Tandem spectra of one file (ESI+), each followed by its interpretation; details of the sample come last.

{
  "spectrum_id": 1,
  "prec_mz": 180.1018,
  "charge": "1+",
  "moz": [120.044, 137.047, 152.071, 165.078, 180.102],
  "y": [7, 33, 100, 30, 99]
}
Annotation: Tentatively ethyl 4-(methylamino)benzoate, CCOC(=O)c1ccc(NC)cc1 (C10H13NO2, [M+H]+). Likely class: Benzene and substituted derivatives. Confidence 0.54. It comes off at 276 s.
Assigned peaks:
120.044: C7H6NO+ (loss of C3H8O)
137.047: C7H7NO2+•
152.071: C8H10NO2+ (loss of C2H4)
165.078: C9H11NO2+•
180.102: C10H14NO2+ precursor
Candidates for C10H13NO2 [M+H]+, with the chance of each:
ethyl 4-(methylamino)benzoate, CCOC(=O)c1ccc(NC)cc1 (0.54)
other (0.46)

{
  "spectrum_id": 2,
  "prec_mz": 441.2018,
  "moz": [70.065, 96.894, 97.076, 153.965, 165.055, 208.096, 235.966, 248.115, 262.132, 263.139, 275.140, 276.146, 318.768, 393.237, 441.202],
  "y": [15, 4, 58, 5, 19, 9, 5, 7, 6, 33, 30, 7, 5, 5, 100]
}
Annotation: Ion formula probably C24H29N2O6+. Confidence 0.54. It comes off at 277 s.
Assigned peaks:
70.065: C4H8N+
97.076: C5H9N2+
165.055: C9H9O3+
208.096: C11H14NO3+
248.115: C13H16N2O3+•
263.139: C14H19N2O3+
275.140: C15H19N2O3+
441.202: C24H29N2O6+ precursor

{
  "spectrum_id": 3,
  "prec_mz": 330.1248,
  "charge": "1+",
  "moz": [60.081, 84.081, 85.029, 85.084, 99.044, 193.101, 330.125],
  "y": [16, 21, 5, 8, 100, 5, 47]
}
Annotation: Low-mass fragments fit 99.044 C5H7O2+, 84.081 C5H10N+, 60.081 C3H10N+. Often a marker: 84.081 (lysine or pipecolate immonium); isomers are possible. Ranked ion formulas (unconfirmed): C17H17FN3O3+ 0.46; C19H21ClNO2+ 0.29; C20H16N3O2+ 0.11. It comes off at 295 s.

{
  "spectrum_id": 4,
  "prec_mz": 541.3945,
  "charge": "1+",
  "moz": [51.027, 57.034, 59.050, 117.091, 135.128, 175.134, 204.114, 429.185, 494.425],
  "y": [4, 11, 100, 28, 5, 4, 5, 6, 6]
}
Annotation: Tentatively PPG (9), CC(O)COC(C)COC(C)COC(C)COC(C)COC(C)COC(C)COC(C)COC(C)CO (C27H56O10, [M+H]+). Likely class: Organooxygen compounds. Confidence 0.69. It comes off at 296 s.
Assigned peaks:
57.034: C3H5O+
59.050: C3H7O+
117.091: C6H13O2+
Candidates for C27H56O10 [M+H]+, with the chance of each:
PPG (9), CC(O)COC(C)COC(C)COC(C)COC(C)COC(C)COC(C)COC(C)COC(C)CO (0.69)
other (0.31)

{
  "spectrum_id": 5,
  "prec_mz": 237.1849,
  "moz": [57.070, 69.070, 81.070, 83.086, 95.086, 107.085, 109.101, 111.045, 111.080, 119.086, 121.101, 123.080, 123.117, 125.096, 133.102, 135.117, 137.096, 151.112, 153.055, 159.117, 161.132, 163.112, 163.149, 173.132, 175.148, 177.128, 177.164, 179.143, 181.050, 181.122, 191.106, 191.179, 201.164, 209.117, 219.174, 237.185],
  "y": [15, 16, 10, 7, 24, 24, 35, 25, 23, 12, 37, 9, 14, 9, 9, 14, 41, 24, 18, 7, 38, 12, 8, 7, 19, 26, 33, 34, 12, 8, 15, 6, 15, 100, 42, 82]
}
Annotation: Ion formula C15H25O2+; adduct and structure open. Likely class: Prenol lipids. Confidence 1.00. It comes off at 313 s.
Assigned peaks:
57.070: C4H9+
69.070: C5H9+
81.070: C6H9+
83.086: C6H11+
95.086: C7H11+
107.085: C8H11+
109.101: C8H13+
111.045: C6H7O2+
111.080: C7H11O+
119.086: C9H11+
121.101: C9H13+
123.080: C8H11O+
123.117: C9H15+
125.096: C8H13O+
133.102: C10H13+
135.117: C10H15+
137.096: C9H13O+
151.112: C10H15O+ (loss of C5H10O)
159.117: C12H15+ (loss of C3H10O2)
161.132: C12H17+ (loss of C3H8O2)
163.112: C11H15O+ (loss of C4H10O)
163.149: C12H19+ (loss of C3H6O2)
173.132: C13H17+ (loss of C2H8O2)
175.148: C13H19+ (loss of C2H6O2)
177.128: C12H17O+ (loss of C3H8O)
177.164: C13H21+ (loss of C2H4O2)
179.143: C12H19O+ (loss of C3H6O)
181.122: C11H17O2+ (loss of C4H8)
191.179: C14H23+ (loss of CH2O2)
201.164: C15H21+ (loss of 2 H2O)
219.174: C15H23O+ (loss of H2O)
237.185: C15H25O2+ precursor

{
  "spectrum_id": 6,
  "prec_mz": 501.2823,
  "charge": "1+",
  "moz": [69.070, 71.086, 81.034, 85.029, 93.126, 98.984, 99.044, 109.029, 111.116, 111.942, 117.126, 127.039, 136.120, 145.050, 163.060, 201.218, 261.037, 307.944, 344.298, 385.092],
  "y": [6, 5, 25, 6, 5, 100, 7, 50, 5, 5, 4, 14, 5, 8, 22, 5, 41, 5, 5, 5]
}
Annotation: Ion formula probably C27H42NaO7+. This ion alone may not settle the call. Confidence 0.79. It comes off at 319 s.
Assigned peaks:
69.070: C5H9+
71.086: C5H11+
81.034: C5H5O+
85.029: C4H5O2+
99.044: C5H7O2+
109.029: C6H5O2+
111.116: C8H15+
127.039: C6H7O3+
145.050: C6H9O4+
163.060: C6H11O5+
261.037: C11H10NaO6+

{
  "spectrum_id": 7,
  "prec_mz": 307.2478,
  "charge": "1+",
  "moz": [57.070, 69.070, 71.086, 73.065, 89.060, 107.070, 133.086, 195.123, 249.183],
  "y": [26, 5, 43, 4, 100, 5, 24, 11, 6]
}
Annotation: [M+H]+ of C16H34O5, probably CCCCCCCCOCCOCCOCCOCCO. Likely class: Organooxygen compounds. Confidence 0.82. It comes off at 327 s.
Assigned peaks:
57.070: C4H9+ (*CCCC)
69.070: C5H9+
71.086: C5H11+ (*CCCCC)
73.065: C4H9O+
89.060: C4H9O2+ (*CCOCCO)
107.070: C4H11O3+ (*OCCOCCO)
133.086: C6H13O3+ (*CCOCCOCCO)
195.123: C8H19O5+ (*OCCOCCOCCOCCO)
Candidates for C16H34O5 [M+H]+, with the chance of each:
CCCCCCCCOCCOCCOCCOCCO (0.82)
other (0.18)

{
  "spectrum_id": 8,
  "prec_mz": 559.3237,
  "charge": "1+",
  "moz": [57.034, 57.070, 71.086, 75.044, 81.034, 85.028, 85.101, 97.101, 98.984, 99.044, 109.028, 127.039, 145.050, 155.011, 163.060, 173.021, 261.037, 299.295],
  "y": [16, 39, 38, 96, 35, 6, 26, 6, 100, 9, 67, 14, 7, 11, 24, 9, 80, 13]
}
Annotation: Tentatively the lipid LPI O-16:0 (C25H51O11P, [M+H]+). Confidence 0.67. It comes off at 365 s.
Assigned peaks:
57.034: C3H5O+
57.070: C4H9+
71.086: C5H11+
75.044: C3H7O2+
81.034: C5H5O+
85.028: C4H5O2+
85.101: C6H13+
97.101: C7H13+
98.984: H4O4P+
99.044: C5H7O2+
109.028: C6H5O2+
127.039: C6H7O3+
145.050: C6H9O4+
155.011: C3H8O5P+
163.060: C6H11O5+
173.021: C3H10O6P+
261.037: C6H14O9P+
299.295: C19H39O2+

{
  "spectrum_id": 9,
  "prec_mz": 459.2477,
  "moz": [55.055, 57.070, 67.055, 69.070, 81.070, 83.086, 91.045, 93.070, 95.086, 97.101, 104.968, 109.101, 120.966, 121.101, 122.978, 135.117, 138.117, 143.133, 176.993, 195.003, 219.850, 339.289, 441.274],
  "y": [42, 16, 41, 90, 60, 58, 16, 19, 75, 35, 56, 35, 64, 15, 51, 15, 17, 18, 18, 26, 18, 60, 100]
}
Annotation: Ion formula C21H41NaO7P+; adduct and structure open. Likely class: Glycerophospholipids. Confidence 1.00. It comes off at 409 s.
Assigned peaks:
55.055: C4H7+
57.070: C4H9+
67.055: C5H7+
69.070: C5H9+
81.070: C6H9+
83.086: C6H11+
93.070: C7H9+
95.086: C7H11+
97.101: C7H13+
109.101: C8H13+
121.101: C9H13+
135.117: C10H15+
176.993: C3H7NaO5P+
195.003: C3H9NaO6P+

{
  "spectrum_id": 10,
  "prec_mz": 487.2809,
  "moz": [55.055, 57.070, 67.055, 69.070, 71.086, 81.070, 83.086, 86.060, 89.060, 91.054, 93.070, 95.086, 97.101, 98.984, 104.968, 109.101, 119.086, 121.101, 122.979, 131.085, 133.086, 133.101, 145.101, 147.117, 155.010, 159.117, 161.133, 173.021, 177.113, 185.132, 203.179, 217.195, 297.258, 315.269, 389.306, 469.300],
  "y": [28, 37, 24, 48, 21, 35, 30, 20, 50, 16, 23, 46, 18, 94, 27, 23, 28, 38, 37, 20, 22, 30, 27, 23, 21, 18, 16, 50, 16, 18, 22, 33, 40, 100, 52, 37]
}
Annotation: Low-mass fragments fit 161.133 C12H17+, 159.117 C12H15+, 147.117 C11H15+, 145.101 C11H13+, 133.101 C10H13+, 133.086 C6H13O3+, 131.085 C10H11+, 121.101 C9H13+, 119.086 C9H11+, 109.101 C8H13+, 97.101 C7H13+, 95.086 C7H11+, 93.070 C7H9+, 91.054 C7H7+, 89.060 C4H9O2+, 86.060 C4H8NO+, 83.086 C6H11+, 81.070 C6H9+, 71.086 C5H11+, 69.070 C5H9+, 67.055 C5H7+, 57.070 C4H9+, 55.055 C4H7+. Often a marker: 133.086 (polyethylene glycol unit), 91.054 (benzyl or tropylium), 89.060 (polyethylene glycol unit); isomers are possible. It comes off at 414 s.

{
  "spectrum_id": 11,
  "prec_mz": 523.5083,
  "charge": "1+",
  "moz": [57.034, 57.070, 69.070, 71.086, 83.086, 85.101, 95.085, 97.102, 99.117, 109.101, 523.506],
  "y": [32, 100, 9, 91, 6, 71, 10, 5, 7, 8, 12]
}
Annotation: Ion formula probably C34H67O3+. Confidence 0.62. It comes off at 435 s.
Assigned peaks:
57.034: C3H5O+
57.070: C4H9+
69.070: C5H9+
71.086: C5H11+
83.086: C6H11+
85.101: C6H13+
95.085: C7H11+
97.102: C7H13+
99.117: C7H15+
109.101: C8H13+
523.506: C34H67O3+ precursor

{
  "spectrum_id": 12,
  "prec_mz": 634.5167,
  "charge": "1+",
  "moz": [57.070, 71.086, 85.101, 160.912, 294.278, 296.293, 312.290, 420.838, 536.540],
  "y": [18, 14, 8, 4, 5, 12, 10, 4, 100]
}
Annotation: Likely the lipid CerP 35:0;O2 (C35H72NO6P, [M+H]+). Confidence 0.84. It comes off at 437 s.
Assigned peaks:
57.070: C4H9+
71.086: C5H11+
85.101: C6H13+
294.278: C19H36NO+
312.290: C19H38NO2+
536.540: C35H70NO2+ (loss of H3PO4)

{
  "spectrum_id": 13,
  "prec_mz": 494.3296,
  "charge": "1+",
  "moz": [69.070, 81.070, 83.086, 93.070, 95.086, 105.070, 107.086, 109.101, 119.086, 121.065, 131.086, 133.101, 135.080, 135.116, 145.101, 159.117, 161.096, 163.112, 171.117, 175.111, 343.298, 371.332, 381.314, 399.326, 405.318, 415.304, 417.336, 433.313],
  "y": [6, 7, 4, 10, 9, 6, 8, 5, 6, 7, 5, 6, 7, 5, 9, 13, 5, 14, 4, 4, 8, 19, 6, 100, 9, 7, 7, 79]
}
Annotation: Ion formula probably C28H48NO4S+. Confidence 0.85. It comes off at 445 s.
Assigned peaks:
69.070: C5H9+
81.070: C6H9+
83.086: C6H11+
93.070: C7H9+
95.086: C7H11+
105.070: C8H9+
107.086: C8H11+
109.101: C8H13+
119.086: C9H11+
121.065: C8H9O+
131.086: C10H11+
133.101: C10H13+
135.080: C9H11O+
135.116: C10H15+
145.101: C11H13+
159.117: C12H15+
161.096: C11H13O+
163.112: C11H15O+
171.117: C13H15+
175.111: C12H15O+
371.332: C26H43O+
381.314: C27H41O+
399.326: C27H43O2+ (loss of CH5NO2S)
405.318: C26H45OS+ (loss of C2H3NO3)
415.304: C27H43OS+ (loss of CH5NO3)
417.336: C27H45O3+ (loss of CH3NOS)
433.313: C27H45O2S+ (loss of CH3NO2)

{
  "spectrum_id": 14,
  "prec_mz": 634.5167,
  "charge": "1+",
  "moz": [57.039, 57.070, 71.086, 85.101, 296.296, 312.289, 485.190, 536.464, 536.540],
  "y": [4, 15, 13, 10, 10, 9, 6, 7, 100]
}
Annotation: Likely the lipid CerP 35:0;O2 (C35H72NO6P, [M+H]+). Confidence 0.85. It comes off at 459 s.
Assigned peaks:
57.070: C4H9+
71.086: C5H11+
85.101: C6H13+
296.296: C19H38NO+
312.289: C19H38NO2+
536.540: C35H70NO2+ (loss of H3PO4)

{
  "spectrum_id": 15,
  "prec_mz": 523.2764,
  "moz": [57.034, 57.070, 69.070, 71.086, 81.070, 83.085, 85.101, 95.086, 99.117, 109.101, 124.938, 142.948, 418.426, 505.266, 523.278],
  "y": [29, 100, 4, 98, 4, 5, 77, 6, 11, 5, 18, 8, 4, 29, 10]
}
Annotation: Neutral losses: H2O to 505.266. Ranked ion formulas (unconfirmed): C24H43O12+ 0.62; C25H39N4O8+ 0.17; C35H40O2P+ 0.09. If right, neutral C24H42O12, [M+H]+. Under C24H43O12+: assigned ions: 505.266 C24H41O11+, 109.101 C8H13+, 99.117 C7H15+, 95.086 C7H11+, 85.101 C6H13+, 83.085 C6H11+, 81.070 C6H9+, 71.086 C5H11+, 69.070 C5H9+, 57.070 C4H9+, 57.034 C3H5O+. It comes off at 472 s.

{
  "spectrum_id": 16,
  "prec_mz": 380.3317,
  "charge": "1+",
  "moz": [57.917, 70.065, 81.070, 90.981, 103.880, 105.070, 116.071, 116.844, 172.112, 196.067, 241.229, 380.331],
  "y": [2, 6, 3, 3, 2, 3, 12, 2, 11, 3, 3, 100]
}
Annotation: Low-mass fragments fit 172.112 C12H14N+, 116.071 C5H10NO2+, 105.070 C8H9+, 81.070 C6H9+, 70.065 C4H8N+. Often a marker: 70.065 (proline immonium); isomers are possible. It comes off at 484 s.

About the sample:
Source given for the study: environmental samples
MS platform: Q Exactive
Method: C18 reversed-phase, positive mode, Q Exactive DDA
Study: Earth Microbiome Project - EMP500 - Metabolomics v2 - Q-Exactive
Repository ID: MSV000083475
